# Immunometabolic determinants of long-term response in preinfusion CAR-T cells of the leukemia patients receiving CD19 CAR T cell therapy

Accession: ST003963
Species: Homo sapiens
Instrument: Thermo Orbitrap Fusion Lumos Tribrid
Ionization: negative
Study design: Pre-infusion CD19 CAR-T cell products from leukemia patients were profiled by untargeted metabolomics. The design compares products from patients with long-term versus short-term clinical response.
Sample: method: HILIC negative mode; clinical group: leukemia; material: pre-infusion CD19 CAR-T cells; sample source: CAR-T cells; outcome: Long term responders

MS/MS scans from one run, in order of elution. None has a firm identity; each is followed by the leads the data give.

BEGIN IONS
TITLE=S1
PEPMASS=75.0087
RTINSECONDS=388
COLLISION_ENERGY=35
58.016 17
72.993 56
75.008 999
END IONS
The ion is C2H3O3-. A better scan would help confirm this.

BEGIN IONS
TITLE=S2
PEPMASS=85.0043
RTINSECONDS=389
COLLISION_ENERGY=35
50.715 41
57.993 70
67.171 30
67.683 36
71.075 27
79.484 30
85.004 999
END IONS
The ion is C2HN2O2-. A better scan would help confirm this.

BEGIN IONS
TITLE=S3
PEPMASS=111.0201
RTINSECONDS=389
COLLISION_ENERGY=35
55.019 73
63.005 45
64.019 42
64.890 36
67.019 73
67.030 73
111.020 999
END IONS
The ion is C4H3N2O2-.

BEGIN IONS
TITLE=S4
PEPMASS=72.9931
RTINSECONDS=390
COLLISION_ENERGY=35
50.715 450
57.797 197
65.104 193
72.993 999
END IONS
Tentative composition C2HO3-. May be an in-source fragment.

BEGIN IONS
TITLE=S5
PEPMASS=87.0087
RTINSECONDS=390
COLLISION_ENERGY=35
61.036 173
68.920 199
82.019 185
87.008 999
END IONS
The ion is C3H3O3-.

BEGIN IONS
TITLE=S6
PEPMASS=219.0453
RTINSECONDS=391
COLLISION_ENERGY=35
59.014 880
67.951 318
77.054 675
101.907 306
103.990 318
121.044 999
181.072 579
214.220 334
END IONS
Tentative composition C6H14ClO6-. What was isolated is the M+2 isotope of that ion.

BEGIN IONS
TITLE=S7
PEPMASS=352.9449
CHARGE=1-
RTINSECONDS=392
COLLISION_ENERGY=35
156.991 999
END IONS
Likely salt cluster ion: C6H12O10PK2-. A better scan would help confirm this. (p = 0.91)

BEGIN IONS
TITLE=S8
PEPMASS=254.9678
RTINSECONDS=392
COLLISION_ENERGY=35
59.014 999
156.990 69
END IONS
Likely salt cluster ion: C6H9O6K2-. (p = 0.97)

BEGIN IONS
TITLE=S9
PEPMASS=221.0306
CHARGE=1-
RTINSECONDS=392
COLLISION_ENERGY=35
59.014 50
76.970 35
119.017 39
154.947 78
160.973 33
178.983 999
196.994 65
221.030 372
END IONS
Reads as inorganic or metal-containing ion. A better scan would help confirm this. (p = 0.78)

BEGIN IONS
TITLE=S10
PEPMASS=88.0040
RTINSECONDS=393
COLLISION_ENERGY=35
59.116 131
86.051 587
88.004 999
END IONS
The ion is C2H2NO3-. A better scan would help confirm this.

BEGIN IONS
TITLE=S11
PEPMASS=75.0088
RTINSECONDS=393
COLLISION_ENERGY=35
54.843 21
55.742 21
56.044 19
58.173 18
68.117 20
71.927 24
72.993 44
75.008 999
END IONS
Ion C2H3O3-, likely [M-H]- of C2H4O3; structure open.

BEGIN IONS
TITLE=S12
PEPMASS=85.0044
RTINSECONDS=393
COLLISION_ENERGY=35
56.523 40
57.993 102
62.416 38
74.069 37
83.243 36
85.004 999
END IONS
The ion is C2HN2O2-. A better scan would help confirm this.

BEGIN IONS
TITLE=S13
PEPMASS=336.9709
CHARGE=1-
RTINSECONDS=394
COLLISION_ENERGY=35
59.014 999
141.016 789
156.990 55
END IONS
Likely salt cluster ion: C8H12O8NaK2-. (p = 0.82)

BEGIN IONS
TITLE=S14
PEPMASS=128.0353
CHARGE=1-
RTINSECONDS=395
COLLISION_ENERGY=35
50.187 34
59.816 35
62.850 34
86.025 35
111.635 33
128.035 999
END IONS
The ion is C5H6NO3-. A better scan would help confirm this.

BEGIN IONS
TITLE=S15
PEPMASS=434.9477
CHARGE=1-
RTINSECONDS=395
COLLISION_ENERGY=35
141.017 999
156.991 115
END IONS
Likely salt cluster ion: C8H15O12PNaK2-. (p = 0.89)

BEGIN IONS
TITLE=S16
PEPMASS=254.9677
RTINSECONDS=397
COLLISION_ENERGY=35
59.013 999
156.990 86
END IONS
Likely salt cluster ion: C6H9O6K2-. (p = 0.97)

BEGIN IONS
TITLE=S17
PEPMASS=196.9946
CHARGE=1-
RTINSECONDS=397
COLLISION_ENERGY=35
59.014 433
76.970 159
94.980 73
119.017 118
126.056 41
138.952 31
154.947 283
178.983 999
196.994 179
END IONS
Mass differences fit H2O to 178.983, C3H6 to 154.947. Ranked ion formulas (unconfirmed): C5H9O4S2- (score 0.83, explains 79%). Top candidate: [M-H]- of C5H10O4S2. If C5H9O4S2-: main product ions: 178.983 C5H7O3S2-, 154.947 C2H3O4S2-, 119.017 C4H7O2S-, 94.980 CH3O3S-, 76.970 CHO2S-, 59.014 C2H3O2-. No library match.

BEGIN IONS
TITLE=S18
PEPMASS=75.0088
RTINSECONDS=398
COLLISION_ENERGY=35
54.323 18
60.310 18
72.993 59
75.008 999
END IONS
The ion is C2H3O3-. A better scan would help confirm this.

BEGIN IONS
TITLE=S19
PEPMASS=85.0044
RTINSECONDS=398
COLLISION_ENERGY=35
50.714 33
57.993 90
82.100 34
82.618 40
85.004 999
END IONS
The ion is C2HN2O2-. A better scan would help confirm this.

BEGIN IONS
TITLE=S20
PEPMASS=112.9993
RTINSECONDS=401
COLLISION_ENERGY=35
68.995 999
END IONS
Tentative composition C3HN2O3-. A better scan would help confirm this. Much of the strong signal is not assigned to this ion. The spectrum may be mixed.

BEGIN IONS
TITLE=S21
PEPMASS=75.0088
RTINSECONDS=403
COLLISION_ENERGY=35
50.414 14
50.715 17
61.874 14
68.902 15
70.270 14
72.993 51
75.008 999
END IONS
The ion is C2H3O3-. A better scan would help confirm this.

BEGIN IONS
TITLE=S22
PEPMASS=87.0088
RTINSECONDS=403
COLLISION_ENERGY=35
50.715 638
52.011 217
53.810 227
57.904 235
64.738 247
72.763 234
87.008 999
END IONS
The ion is C3H3O3-. A better scan would help confirm this. Much of the strong signal is not assigned to this ion.

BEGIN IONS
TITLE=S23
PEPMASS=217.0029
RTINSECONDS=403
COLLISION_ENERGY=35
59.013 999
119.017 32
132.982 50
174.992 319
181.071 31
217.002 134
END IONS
Mass differences fit C2H2O to 174.992. Low-mass fragments fit 59.013 C2H3O2-. Formula: undetermined. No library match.

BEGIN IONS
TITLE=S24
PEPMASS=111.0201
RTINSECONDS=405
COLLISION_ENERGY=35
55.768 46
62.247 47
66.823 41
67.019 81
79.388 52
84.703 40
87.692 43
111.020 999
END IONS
The ion is C4H3N2O2-. A better scan would help confirm this.

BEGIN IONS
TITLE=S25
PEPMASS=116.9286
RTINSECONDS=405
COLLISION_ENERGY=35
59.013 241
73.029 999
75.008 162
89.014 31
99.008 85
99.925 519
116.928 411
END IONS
Formula: undetermined. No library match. The spectrum may be mixed.
